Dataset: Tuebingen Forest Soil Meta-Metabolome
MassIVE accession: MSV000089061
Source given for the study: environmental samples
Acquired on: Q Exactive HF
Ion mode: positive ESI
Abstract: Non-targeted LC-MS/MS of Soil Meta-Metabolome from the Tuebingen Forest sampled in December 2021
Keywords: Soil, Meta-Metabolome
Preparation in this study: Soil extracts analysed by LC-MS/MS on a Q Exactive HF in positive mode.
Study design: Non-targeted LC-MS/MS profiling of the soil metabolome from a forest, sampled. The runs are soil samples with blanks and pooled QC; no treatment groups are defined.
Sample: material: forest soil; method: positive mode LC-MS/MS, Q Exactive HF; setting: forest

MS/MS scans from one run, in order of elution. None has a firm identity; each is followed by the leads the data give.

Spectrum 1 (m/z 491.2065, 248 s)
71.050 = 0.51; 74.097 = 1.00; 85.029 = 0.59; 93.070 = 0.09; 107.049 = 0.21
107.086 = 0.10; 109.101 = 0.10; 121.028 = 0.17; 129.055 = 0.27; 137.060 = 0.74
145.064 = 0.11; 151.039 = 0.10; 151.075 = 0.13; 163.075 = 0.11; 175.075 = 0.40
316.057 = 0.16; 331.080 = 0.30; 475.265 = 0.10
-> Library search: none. No confident formula. Small ions: 151.039 C8H7O3+, 129.055 C6H9O3+, 109.101 C8H13+, 107.086 C8H11+, 107.049 C7H7O+, 93.070 C7H9+, 85.029 C4H5O2+.

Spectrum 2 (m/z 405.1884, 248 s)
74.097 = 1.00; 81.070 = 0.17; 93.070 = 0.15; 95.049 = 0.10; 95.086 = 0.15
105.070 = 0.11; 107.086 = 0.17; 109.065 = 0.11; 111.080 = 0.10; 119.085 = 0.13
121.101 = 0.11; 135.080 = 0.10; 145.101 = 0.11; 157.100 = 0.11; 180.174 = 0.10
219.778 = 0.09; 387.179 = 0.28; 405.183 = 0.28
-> Best ion formula, uncertain: C20H30NaO7+. Confidence 0.80.
Peaks: 81.070: C6H9+ | 93.070: C7H9+ | 95.049: C6H7O+ | 95.086: C7H11+ | 105.070: C8H9+ | 107.086: C8H11+ | 109.065: C7H9O+ | 111.080: C7H11O+ | 119.085: C9H11+ | 135.080: C9H11O+ | 157.100: C12H13+ | 387.179: C20H28NaO6+ (H2O lost)

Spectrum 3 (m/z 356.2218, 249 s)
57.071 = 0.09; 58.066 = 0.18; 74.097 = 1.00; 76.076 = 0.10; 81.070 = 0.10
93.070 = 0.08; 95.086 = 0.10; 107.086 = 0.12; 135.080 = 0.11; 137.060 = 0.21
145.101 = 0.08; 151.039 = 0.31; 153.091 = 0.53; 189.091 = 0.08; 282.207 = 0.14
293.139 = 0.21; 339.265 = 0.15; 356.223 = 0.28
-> Best ion formula, uncertain: C22H30NO3+. Confidence 0.63.
Peaks: 57.071: C4H9+ | 58.066: C3H8N+ | 74.097: C4H12N+ | 76.076: C3H10NO+ | 81.070: C6H9+ | 93.070: C7H9+ | 95.086: C7H11+ | 107.086: C8H11+ | 135.080: C9H11O+ | 137.060: C8H9O2+ | 151.039: C8H7O3+ | 153.091: C9H13O2+ | 189.091: C12H13O2+ (C10H17NO lost) | 356.223: C22H30NO3+ precursor

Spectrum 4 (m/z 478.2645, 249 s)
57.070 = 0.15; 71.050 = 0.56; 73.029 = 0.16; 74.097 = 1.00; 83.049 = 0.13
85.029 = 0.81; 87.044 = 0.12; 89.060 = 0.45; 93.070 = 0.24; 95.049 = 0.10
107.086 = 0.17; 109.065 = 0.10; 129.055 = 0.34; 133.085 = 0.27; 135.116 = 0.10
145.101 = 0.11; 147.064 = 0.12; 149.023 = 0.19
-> Best ion formula, uncertain: C22H40NO10+. Confidence 0.89.
Peaks: 57.070: C4H9+ | 71.050: C4H7O+ | 73.029: C3H5O2+ | 83.049: C5H7O+ | 85.029: C4H5O2+ | 87.044: C4H7O2+ | 89.060: C4H9O2+ | 93.070: C7H9+ | 95.049: C6H7O+ | 107.086: C8H11+ | 109.065: C7H9O+ | 129.055: C6H9O3+ | 147.064: C6H11O4+ | 149.023: C8H5O3+

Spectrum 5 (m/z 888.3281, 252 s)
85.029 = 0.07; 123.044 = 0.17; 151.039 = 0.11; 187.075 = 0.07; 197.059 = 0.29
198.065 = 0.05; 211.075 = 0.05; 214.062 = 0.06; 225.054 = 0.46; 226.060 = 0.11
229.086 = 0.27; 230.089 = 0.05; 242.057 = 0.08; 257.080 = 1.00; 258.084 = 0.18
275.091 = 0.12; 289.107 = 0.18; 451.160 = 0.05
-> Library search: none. No confident formula. Small ions: 123.044 C7H7O2+, 85.029 C4H5O2+.

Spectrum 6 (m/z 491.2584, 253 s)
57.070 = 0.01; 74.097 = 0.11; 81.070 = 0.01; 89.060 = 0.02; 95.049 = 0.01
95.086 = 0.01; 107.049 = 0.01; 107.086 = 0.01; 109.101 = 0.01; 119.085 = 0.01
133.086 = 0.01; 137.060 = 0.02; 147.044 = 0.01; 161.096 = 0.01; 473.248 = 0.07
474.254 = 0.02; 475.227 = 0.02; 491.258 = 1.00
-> [M+Na]+ of C21H36N6O6; best candidate, uncertain: O=C(O)CCCCCNc1nc(NCCCCCC(=O)O)nc(NCCCCCC(=O)O)n1. Another ion of the same compound would help confirm this. Confidence 0.69.
Peaks: 57.070: C4H9+ | 74.097: C4H12N+ | 81.070: C6H9+ | 95.049: C6H7O+ | 95.086: C7H11+ | 107.049: C7H7O+ | 107.086: C8H11+ | 109.101: C8H13+ | 119.085: C9H11+ | 137.060: C8H9O2+ | 147.044: C9H7O2+ | 161.096: C11H13O+ | 473.248: C21H34N6NaO5+ (H2O lost) | 475.227: C20H32N6NaO6+ (CH4 lost) | 491.258: C21H36N6NaO6+ precursor

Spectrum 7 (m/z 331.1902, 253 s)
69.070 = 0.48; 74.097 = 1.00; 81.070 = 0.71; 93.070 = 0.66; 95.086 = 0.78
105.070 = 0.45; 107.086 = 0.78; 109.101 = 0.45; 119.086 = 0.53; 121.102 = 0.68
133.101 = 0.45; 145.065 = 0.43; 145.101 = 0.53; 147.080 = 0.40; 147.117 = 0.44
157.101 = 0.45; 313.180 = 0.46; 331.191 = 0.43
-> The ion is C20H27O4+. Confidence 1.00.
Peaks: 69.070: C5H9+ | 81.070: C6H9+ | 93.070: C7H9+ | 95.086: C7H11+ | 105.070: C8H9+ | 107.086: C8H11+ | 109.101: C8H13+ | 119.086: C9H11+ | 145.065: C10H9O+ (C10H18O3 lost) | 147.080: C10H11O+ (C10H16O3 lost) | 157.101: C12H13+ (C8H14O4 lost) | 313.180: C20H25O3+ (H2O lost) | 331.191: C20H27O4+ precursor

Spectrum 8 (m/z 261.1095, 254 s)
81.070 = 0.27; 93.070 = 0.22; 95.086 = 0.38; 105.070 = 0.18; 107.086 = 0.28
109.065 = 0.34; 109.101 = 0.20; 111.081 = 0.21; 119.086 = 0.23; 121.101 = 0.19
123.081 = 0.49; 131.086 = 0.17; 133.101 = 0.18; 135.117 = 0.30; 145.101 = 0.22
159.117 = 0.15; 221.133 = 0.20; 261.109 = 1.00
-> Best ion formula, uncertain: C13H18NaO4+. Another ion of the same compound would help confirm this. Confidence 0.63.
Peaks: 81.070: C6H9+ (C7H9NaO4 lost) | 93.070: C7H9+ (C6H9NaO4 lost) | 95.086: C7H11+ (C6H7NaO4 lost) | 105.070: C8H9+ (C5H9NaO4 lost) | 107.086: C8H11+ (C5H7NaO4 lost) | 109.065: C7H9O+ (C6H9NaO3 lost) | 109.101: C8H13+ (C5H5NaO4 lost) | 111.081: C7H11O+ (C6H7NaO3 lost) | 119.086: C9H11+ (C4H7NaO4 lost) | 123.081: C8H11O+ (C5H7NaO3 lost) | 261.109: C13H18NaO4+ precursor

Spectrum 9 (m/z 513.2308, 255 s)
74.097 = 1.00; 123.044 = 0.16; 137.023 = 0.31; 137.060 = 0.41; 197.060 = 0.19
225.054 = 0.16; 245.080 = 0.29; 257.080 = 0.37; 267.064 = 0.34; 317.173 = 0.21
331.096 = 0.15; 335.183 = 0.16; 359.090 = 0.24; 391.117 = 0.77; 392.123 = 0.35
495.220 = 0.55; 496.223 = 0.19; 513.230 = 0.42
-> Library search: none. No confident formula. Precursor loses H2O to 495.220. Small ions: 123.044 C7H7O2+, 74.097 C4H12N+.

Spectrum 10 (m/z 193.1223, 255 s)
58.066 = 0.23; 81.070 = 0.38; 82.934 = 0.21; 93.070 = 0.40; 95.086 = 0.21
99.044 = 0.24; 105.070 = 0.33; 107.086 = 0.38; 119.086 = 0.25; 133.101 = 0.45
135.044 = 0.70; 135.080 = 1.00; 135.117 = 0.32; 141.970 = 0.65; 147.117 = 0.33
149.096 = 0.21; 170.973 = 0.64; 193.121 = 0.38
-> Likely formula C12H16O2 ([M+H]+, ion C12H17O2+). Confidence 0.82.
Peaks: 81.070: C6H9+ (C6H8O2 lost) | 93.070: C7H9+ (C5H8O2 lost) | 95.086: C7H11+ (C5H6O2 lost) | 99.044: C5H7O2+ (C7H10 lost) | 105.070: C8H9+ (C4H8O2 lost) | 107.086: C8H11+ (C4H6O2 lost) | 119.086: C9H11+ (C3H6O2 lost) | 135.044: C8H7O2+ (C4H10 lost) | 135.080: C9H11O+ (C3H6O lost) | 149.096: C10H13O+ (C2H4O lost) | 193.121: C12H17O2+ precursor

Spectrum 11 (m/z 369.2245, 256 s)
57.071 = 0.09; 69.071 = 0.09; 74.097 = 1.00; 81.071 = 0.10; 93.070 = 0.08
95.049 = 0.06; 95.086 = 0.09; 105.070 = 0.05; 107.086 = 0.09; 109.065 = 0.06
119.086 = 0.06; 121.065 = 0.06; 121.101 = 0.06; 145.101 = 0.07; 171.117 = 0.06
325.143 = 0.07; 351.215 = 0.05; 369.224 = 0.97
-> Best ion formula, uncertain: C18H34NaO6+. This spectrum alone may not be enough to confirm it. Much of the strong signal is not assigned to this ion.

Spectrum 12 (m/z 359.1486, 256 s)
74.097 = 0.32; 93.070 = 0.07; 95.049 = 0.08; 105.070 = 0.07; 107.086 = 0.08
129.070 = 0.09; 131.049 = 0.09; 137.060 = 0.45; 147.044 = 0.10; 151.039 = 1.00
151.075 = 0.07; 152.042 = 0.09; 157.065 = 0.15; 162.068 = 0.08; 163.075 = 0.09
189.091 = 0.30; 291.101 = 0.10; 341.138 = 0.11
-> Likely formula C20H22O6 ([M+H]+, ion C20H23O6+). Confidence 0.89.
Peaks: 93.070: C7H9+ | 95.049: C6H7O+ | 105.070: C8H9+ | 107.086: C8H11+ | 129.070: C10H9+ | 131.049: C9H7O+ | 137.060: C8H9O2+ | 147.044: C9H7O2+ | 151.039: C8H7O3+ | 151.075: C9H11O2+ | 157.065: C11H9O+ | 163.075: C10H11O2+ (C10H12O4 lost) | 189.091: C12H13O2+ (C8H10O4 lost) | 291.101: C19H15O3+ (CH8O3 lost) | 341.138: C20H21O5+ (H2O lost)
Ranked candidates for C20H22O6 [M+H]+: COc1cc(C(=O)C2COC(c3ccc(O)c(OC)c3)C2C)ccc1O (4%) | COc1cc(CC2COCC2C(=O)c2ccc(O)c(OC)c2)ccc1O (4%) | pinoresinol, COc1cc(C2OCC3C(c4ccc(O)c(OC)c4)OCC23)ccc1O (3%) | none of these (89%)

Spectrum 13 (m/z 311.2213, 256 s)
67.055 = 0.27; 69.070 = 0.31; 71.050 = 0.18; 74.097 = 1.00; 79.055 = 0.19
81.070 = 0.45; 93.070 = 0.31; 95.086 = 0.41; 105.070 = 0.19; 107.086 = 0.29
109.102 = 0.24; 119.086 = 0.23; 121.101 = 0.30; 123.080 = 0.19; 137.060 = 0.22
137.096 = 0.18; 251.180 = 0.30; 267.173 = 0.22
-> Likely formula C18H30O4 ([M+H]+, ion C18H31O4+). Confidence 0.72.
Peaks: 67.055: C5H7+ | 69.070: C5H9+ | 71.050: C4H7O+ | 79.055: C6H7+ | 81.070: C6H9+ | 93.070: C7H9+ | 95.086: C7H11+ | 105.070: C8H9+ | 107.086: C8H11+ | 109.102: C8H13+ | 119.086: C9H11+ (C9H20O4 lost) | 123.080: C8H11O+ (C10H20O3 lost) | 137.060: C8H9O2+ (C10H22O2 lost) | 137.096: C9H13O+ (C9H18O3 lost)
Ranked candidates for C18H30O4 [M+H]+: Sterebin A, CC(=O)C=CC1C(C)(O)C(O)C(O)C2C(C)(C)CCCC21C (27%) | none of these (73%)

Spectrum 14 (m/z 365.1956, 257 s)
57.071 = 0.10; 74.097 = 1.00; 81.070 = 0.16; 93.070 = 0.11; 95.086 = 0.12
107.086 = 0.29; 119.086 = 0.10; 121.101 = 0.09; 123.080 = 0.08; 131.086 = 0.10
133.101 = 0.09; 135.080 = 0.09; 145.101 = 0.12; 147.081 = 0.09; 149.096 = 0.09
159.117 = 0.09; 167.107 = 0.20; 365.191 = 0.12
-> Likely formula C20H28O6 ([M+H]+, ion C20H29O6+). Confidence 0.88.
Peaks: 57.071: C4H9+ | 81.070: C6H9+ | 93.070: C7H9+ | 95.086: C7H11+ | 107.086: C8H11+ | 119.086: C9H11+ | 123.080: C8H11O+ | 135.080: C9H11O+ | 147.081: C10H11O+ | 149.096: C10H13O+ | 167.107: C10H15O2+ (C10H14O4 lost)

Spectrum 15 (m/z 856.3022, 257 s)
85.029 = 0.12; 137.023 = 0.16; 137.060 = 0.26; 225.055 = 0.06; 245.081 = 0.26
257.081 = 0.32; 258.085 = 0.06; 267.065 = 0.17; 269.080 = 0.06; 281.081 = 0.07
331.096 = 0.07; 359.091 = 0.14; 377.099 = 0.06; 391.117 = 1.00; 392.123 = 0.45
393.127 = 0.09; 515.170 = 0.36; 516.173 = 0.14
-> Best ion formula, uncertain: C42H50NO18+. Confidence 0.51.
Peaks: 85.029: C4H5O2+ | 137.023: C7H5O3+ | 137.060: C8H9O2+ | 225.055: C14H9O3+ | 245.081: C14H13O4+ | 257.081: C15H13O4+ | 267.065: C16H11O4+ | 269.080: C16H13O4+ | 281.081: C17H13O4+ | 331.096: C21H15O4+ | 359.091: C22H15O5+ | 391.117: C23H19O6+ | 515.170: C30H27O8+

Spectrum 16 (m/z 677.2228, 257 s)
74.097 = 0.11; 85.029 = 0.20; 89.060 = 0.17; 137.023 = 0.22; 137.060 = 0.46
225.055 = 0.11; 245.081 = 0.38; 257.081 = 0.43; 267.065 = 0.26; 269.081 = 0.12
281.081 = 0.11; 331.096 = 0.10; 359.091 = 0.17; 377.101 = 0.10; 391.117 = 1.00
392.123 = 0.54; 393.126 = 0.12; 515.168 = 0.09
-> Likely formula C36H36O13 ([M+H]+, ion C36H37O13+). Confidence 0.90.
Peaks: 85.029: C4H5O2+ | 89.060: C4H9O2+ | 137.023: C7H5O3+ | 137.060: C8H9O2+ | 225.055: C14H9O3+ | 245.081: C14H13O4+ | 257.081: C15H13O4+ | 267.065: C16H11O4+ | 269.081: C16H13O4+ | 281.081: C17H13O4+ | 331.096: C21H15O4+ | 359.091: C22H15O5+ | 391.117: C23H19O6+

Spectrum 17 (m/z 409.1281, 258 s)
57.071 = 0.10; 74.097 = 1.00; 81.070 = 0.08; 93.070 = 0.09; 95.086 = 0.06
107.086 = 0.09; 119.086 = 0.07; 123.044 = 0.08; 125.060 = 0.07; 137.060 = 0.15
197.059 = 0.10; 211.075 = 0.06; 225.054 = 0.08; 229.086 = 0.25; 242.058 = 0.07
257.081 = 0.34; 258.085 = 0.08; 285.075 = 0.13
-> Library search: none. No confident formula. Small ions: 137.060 C8H9O2+, 125.060 C7H9O2+, 123.044 C7H7O2+, 119.086 C9H11+, 107.086 C8H11+, 95.086 C7H11+, 93.070 C7H9+, 81.070 C6H9+, 74.097 C4H12N+.

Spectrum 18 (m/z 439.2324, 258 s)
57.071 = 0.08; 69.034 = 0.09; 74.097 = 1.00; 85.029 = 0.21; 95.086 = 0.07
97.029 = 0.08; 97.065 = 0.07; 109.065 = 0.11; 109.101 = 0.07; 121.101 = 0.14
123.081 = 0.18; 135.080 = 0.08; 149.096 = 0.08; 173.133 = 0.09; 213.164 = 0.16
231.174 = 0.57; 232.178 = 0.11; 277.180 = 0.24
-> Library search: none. No confident formula. Precursor loses C6H10O5 to 277.180. Small ions: 173.133 C13H17+, 149.096 C10H13O+, 135.080 C9H11O+, 123.081 C8H11O+, 109.101 C8H13+, 109.065 C7H9O+, 97.065 C6H9O+, 97.029 C5H5O2+, 95.086 C7H11+, 85.029 C4H5O2+.

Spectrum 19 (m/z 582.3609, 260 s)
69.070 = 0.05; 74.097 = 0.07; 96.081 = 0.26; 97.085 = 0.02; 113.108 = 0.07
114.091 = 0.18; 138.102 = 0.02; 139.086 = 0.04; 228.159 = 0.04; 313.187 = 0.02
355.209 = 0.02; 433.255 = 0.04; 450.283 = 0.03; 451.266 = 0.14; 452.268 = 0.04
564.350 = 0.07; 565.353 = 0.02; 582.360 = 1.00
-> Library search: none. No confident formula. Small ions: 139.086 C7H11N2O+, 138.102 C7H12N3+, 114.091 C6H12NO+, 113.108 C6H13N2+, 96.081 C6H10N+, 69.070 C5H9+.

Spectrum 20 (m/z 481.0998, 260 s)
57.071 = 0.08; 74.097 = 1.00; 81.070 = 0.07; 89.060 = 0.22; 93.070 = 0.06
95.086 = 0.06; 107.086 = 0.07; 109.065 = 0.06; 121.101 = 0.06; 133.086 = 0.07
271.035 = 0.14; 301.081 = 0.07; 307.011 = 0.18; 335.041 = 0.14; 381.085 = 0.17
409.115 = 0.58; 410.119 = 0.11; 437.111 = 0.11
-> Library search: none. No confident formula. Precursor loses CO2 to 437.111. Small ions: 109.065 C7H9O+, 107.086 C8H11+, 95.086 C7H11+, 93.070 C7H9+, 81.070 C6H9+.

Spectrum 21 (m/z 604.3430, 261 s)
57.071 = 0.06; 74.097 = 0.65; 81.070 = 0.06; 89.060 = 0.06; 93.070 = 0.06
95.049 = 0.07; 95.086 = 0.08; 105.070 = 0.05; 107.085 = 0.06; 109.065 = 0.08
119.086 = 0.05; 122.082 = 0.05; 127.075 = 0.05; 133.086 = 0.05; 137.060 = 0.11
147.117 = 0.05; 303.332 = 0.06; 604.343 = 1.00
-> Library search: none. No confident formula. Small ions: 127.075 C7H11O2+, 122.082 C4H12NO3+, 119.086 C9H11+, 109.065 C7H9O+, 107.085 C8H11+, 105.070 C8H9+, 95.086 C7H11+, 95.049 C6H7O+, 93.070 C7H9+, 89.060 C4H9O2+.

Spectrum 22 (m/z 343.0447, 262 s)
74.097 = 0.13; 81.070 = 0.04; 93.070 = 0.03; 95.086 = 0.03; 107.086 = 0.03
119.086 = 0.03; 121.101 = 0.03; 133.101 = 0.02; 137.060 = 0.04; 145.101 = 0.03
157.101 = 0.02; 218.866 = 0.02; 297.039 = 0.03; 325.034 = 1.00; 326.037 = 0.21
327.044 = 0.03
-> Best ion formula, uncertain: C17H11O8+. Confidence 0.58.
Peaks: 325.034: C17H9O7+ (H2O lost)

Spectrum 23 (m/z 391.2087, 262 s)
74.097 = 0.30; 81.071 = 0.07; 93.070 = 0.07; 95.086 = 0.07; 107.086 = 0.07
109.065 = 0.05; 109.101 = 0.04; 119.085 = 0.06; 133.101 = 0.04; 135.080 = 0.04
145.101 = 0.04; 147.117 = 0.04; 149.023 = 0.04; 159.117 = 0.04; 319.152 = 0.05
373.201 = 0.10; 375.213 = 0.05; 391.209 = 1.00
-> Likely formula C20H32O6 ([M+Na]+, ion C20H32NaO6+). Confidence 0.99.
Peaks: 81.071: C6H9+ | 93.070: C7H9+ | 95.086: C7H11+ | 107.086: C8H11+ | 109.065: C7H9O+ | 109.101: C8H13+ | 119.085: C9H11+ | 135.080: C9H11O+ | 149.023: C8H5O3+ | 319.152: C16H24NaO5+ (C4H8O lost) | 391.209: C20H32NaO6+ precursor

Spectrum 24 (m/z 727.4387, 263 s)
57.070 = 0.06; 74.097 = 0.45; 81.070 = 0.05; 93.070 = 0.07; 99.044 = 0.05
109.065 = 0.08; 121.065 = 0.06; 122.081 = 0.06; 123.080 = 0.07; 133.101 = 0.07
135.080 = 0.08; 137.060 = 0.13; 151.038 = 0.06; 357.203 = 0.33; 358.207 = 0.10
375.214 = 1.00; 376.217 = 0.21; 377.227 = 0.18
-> Likely formula C20H32O5 ([2M+Na]+, ion C40H64NaO10+). Another ion of the same compound would help confirm this. Confidence 0.80.
Peaks: 57.070: C4H9+ | 81.070: C6H9+ | 93.070: C7H9+ | 99.044: C5H7O2+ | 109.065: C7H9O+ | 121.065: C8H9O+ | 123.080: C8H11O+ | 135.080: C9H11O+ | 137.060: C8H9O2+ | 151.038: C8H7O3+ | 357.203: C20H30NaO4+ | 375.214: C20H32NaO5+ | 377.227: C29H29+

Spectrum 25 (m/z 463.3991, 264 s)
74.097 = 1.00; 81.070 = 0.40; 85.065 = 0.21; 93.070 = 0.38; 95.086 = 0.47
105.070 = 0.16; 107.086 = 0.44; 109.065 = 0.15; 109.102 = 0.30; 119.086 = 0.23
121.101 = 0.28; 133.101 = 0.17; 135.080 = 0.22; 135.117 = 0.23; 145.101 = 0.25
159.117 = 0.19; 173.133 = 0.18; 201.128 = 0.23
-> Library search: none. No confident formula. Small ions: 173.133 C13H17+, 135.080 C9H11O+, 119.086 C9H11+, 109.102 C8H13+, 109.065 C7H9O+, 107.086 C8H11+, 105.070 C8H9+, 95.086 C7H11+, 93.070 C7H9+, 85.065 C5H9O+, 81.070 C6H9+.
